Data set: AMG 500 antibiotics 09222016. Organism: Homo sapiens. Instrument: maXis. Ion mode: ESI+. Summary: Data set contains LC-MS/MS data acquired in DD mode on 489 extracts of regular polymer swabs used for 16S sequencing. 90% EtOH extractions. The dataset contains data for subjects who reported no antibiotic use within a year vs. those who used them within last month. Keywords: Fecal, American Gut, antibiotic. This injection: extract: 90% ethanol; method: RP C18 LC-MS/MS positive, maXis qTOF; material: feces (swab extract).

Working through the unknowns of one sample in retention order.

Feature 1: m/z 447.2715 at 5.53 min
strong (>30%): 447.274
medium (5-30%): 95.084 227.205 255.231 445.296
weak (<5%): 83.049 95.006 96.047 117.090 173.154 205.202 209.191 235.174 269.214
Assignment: No formula scored well. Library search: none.

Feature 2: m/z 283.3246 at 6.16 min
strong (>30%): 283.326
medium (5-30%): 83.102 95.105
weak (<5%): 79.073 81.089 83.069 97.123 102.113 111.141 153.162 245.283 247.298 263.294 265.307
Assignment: No formula scored well. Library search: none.

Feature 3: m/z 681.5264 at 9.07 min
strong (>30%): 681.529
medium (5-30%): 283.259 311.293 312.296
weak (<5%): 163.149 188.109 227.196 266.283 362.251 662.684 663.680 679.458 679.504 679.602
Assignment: Ion formula probably C38H74NaO8+. This ion alone may not settle the call.
